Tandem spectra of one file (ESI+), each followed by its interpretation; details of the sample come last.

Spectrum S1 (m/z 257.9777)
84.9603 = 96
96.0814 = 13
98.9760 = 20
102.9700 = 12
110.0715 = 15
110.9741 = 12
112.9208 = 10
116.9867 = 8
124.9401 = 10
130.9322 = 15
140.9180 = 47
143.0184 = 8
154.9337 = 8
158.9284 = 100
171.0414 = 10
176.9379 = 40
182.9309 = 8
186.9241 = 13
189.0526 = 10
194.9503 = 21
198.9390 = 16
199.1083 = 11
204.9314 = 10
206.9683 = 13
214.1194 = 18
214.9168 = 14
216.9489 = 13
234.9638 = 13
Reads as inorganic or metal-containing ion. It comes off at 13 s.

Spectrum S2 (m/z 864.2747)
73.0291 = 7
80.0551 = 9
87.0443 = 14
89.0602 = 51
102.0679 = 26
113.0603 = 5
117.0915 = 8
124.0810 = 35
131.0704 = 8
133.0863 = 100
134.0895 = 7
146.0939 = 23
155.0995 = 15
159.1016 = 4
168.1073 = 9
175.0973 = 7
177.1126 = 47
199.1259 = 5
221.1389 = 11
Low-mass fragments fit 89.0602 C4H9O2+, 87.0443 C4H7O2+, 73.0291 C3H5O2+. Possible markers: 89.0602 (polyethylene glycol unit). No formula scored well. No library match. It comes off at 328 s.

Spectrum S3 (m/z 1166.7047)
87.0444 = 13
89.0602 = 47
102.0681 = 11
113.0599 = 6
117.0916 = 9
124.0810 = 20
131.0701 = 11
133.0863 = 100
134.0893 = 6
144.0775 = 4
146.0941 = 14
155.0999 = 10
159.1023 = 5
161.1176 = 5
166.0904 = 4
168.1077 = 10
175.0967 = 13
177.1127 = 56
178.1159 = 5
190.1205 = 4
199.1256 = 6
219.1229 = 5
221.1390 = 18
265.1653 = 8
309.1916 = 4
Low-mass fragments fit 89.0602 C4H9O2+, 87.0444 C4H7O2+. Possible markers: 89.0602 (polyethylene glycol unit). No formula scored well. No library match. It comes off at 328 s.

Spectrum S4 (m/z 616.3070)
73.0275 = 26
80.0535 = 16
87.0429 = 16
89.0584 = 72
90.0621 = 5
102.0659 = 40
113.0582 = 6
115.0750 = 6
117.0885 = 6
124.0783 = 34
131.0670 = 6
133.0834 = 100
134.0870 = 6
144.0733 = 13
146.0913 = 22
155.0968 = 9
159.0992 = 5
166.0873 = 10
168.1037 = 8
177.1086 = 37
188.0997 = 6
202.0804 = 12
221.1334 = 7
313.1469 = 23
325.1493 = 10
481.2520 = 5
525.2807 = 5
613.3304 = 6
Low-mass fragments fit 89.0584 C4H9O2+, 87.0429 C4H7O2+, 73.0275 C3H5O2+. Possible markers: 89.0584 (polyethylene glycol unit). No formula scored well. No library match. It comes off at 346 s.

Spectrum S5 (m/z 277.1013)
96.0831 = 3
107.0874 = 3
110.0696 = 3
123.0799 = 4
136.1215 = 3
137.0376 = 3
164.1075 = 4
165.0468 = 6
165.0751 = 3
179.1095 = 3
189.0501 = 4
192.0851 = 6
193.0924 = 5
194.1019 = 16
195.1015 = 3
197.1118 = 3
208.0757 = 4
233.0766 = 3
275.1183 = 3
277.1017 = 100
Ranked ion formulas (unconfirmed): C14H17N2O2S+, score 0.54. Top candidate: [M+H]+ of C14H16N2O2S. Assuming C14H17N2O2S+: fragment formulas: 233.0766 C12H13N2OS+, 208.0757 C14H10NO+, 194.1019 C11H16NS+, 192.0851 C11H14NS+, 189.0501 C10H9N2S+, 165.0751 C10H13S+, 165.0468 C8H9N2S+, 164.1075 C10H14NO+, 123.0799 C8H11O+. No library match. It comes off at 240 s.

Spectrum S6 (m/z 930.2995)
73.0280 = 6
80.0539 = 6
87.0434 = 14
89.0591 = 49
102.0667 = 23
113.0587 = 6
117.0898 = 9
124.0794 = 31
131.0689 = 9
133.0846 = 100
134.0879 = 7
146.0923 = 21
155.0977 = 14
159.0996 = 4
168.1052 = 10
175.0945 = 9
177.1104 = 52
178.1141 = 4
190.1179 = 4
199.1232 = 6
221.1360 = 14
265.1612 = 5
Low-mass fragments fit 89.0591 C4H9O2+, 87.0434 C4H7O2+, 73.0280 C3H5O2+. Possible markers: 89.0591 (polyethylene glycol unit). No formula scored well. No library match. It comes off at 330 s.

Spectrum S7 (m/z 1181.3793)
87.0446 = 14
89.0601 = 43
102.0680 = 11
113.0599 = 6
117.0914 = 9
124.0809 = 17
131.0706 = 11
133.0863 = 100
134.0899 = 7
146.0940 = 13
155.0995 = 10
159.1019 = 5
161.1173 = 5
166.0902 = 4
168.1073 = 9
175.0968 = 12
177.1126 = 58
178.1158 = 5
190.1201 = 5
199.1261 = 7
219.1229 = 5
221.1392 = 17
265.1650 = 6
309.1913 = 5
Low-mass fragments fit 89.0601 C4H9O2+, 87.0446 C4H7O2+. Possible markers: 89.0601 (polyethylene glycol unit). No formula scored well. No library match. It comes off at 328 s.

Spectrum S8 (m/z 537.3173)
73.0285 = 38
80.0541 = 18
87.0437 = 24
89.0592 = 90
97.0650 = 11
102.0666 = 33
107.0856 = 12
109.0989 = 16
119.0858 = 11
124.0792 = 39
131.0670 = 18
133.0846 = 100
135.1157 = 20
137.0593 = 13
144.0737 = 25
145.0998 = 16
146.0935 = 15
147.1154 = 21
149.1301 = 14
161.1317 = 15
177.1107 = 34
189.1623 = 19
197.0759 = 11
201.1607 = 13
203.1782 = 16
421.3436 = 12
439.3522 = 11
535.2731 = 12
Low-mass fragments fit 119.0858 C9H11+, 89.0592 C4H9O2+, 87.0437 C4H7O2+, 73.0285 C3H5O2+. Possible markers: 89.0592 (polyethylene glycol unit). No formula scored well. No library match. It comes off at 341 s.

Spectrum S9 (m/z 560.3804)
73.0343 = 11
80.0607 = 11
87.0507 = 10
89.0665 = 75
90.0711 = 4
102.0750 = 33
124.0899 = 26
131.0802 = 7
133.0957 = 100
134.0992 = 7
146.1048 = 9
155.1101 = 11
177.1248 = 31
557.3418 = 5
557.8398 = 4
Low-mass fragments fit 133.0957 C5H13N2O2+, 131.0802 C5H11N2O2+. No formula scored well. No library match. It comes off at 273 s.

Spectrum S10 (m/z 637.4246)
87.0521 = 8
89.0675 = 63
90.0706 = 4
102.0765 = 9
124.0915 = 5
131.0816 = 10
133.0972 = 100
134.1004 = 7
144.0894 = 43
155.1125 = 5
166.1046 = 28
175.1111 = 5
177.1271 = 63 C12H17O+
178.1308 = 6
188.1197 = 11
210.1333 = 5 C8H20NO5+
221.1572 = 15
265.1874 = 5 C13H26N2NaO2+
331.2008 = 4
611.3730 = 4
613.3897 = 4
633.8936 = 11
634.3929 = 14
634.8936 = 6
Tentative composition C36H58N2NaO6+. Another ion of the same compound would help confirm this. It comes off at 279 s.

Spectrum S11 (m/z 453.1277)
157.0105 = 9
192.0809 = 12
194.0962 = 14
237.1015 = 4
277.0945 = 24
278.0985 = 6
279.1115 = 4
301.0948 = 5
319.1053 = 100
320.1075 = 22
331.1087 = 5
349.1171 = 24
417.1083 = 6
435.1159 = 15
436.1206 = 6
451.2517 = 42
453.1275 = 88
Precursor loses H2O to 435.1159, C6H8O6 to 277.0945. No formula scored well. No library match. It comes off at 221 s.

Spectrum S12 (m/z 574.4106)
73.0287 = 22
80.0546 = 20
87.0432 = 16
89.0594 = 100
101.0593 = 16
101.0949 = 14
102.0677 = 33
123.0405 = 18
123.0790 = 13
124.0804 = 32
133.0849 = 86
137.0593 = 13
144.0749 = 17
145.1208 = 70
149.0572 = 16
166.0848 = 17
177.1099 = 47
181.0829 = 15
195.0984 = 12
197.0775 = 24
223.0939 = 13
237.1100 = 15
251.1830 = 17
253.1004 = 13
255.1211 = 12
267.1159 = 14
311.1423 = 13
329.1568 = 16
Low-mass fragments fit 89.0594 C4H9O2+, 87.0432 C4H7O2+, 73.0287 C3H5O2+. Possible markers: 89.0594 (polyethylene glycol unit). No formula scored well. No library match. It comes off at 357 s.

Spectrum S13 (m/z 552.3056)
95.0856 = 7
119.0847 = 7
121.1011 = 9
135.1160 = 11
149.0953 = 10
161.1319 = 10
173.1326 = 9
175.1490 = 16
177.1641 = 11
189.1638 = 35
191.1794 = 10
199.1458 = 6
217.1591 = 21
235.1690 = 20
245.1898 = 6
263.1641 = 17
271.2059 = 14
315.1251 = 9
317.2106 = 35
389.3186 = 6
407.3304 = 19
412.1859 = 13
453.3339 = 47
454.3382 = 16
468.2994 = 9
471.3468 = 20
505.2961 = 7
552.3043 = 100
C30H47O7S+; most likely C30H46O7S as [M+H]+. No structure assigned. The selected precursor is its M+1 isotope peak. It comes off at 371 s.

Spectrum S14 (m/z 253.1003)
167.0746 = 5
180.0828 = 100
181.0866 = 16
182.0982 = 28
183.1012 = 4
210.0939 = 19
Precursor loses HNCO to 210.0939. Ranked ion formulas (unconfirmed): C12H17N2O2S+, score 0.63. Top candidate: [M+H]+ of C12H16N2O2S. Assuming C12H17N2O2S+: assigned ions: 210.0939 C11H16NOS+, 182.0982 C10H16NS+, 180.0828 C10H14NS+. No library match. It comes off at 230 s.

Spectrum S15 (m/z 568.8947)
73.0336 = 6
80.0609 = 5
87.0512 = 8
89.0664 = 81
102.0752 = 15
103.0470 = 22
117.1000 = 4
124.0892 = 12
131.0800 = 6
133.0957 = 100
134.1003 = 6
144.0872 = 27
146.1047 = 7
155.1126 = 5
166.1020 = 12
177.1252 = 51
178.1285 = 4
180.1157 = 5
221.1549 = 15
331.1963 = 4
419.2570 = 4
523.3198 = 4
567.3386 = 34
Low-mass fragments fit 133.0957 C5H13N2O2+, 131.0800 C5H11N2O2+. No formula scored well. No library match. It comes off at 274 s.

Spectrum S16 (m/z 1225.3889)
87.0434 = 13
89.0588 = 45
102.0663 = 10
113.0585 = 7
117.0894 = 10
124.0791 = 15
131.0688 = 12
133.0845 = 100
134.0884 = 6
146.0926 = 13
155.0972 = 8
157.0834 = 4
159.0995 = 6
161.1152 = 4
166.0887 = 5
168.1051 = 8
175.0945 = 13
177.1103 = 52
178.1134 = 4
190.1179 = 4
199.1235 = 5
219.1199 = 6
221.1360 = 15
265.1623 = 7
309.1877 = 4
Low-mass fragments fit 89.0588 C4H9O2+, 87.0434 C4H7O2+. Possible markers: 89.0588 (polyethylene glycol unit). No formula scored well. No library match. It comes off at 330 s.

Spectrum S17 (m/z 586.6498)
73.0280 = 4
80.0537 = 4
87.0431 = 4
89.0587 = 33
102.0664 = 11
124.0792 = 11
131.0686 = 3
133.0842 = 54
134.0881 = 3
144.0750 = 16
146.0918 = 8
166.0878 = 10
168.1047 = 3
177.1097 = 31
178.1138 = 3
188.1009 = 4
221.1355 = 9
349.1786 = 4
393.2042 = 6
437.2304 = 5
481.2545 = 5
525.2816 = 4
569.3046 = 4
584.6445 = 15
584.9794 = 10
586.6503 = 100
Low-mass fragments fit 89.0587 C4H9O2+, 87.0431 C4H7O2+, 73.0280 C3H5O2+. Possible markers: 89.0587 (polyethylene glycol unit). No formula scored well. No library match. It comes off at 295 s.

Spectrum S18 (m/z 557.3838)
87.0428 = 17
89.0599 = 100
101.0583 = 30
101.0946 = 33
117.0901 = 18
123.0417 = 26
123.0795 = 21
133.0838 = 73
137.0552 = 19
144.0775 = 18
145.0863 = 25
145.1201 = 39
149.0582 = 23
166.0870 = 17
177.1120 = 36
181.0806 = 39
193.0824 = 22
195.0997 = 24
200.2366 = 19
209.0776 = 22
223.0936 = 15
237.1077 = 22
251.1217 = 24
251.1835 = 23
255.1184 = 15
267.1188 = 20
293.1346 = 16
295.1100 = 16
Low-mass fragments fit 89.0599 C4H9O2+, 87.0428 C4H7O2+. Possible markers: 89.0599 (polyethylene glycol unit). No formula scored well. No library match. It comes off at 357 s.

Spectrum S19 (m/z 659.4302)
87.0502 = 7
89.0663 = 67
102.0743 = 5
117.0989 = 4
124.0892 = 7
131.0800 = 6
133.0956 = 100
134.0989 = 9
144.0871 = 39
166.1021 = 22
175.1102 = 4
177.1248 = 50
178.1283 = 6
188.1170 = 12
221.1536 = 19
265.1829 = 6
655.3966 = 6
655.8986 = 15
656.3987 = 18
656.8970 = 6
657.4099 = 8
Low-mass fragments fit 133.0956 C5H13N2O2+, 131.0800 C5H11N2O2+. No formula scored well. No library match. It comes off at 281 s.

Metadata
Source: Homo sapiens
Instrument: maXis
Study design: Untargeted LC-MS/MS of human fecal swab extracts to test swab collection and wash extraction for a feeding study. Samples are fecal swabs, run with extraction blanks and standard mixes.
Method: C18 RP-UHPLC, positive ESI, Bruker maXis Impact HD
Material: feces (swab extract)
Extract: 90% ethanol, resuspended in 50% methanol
Study: feeding study
MassIVE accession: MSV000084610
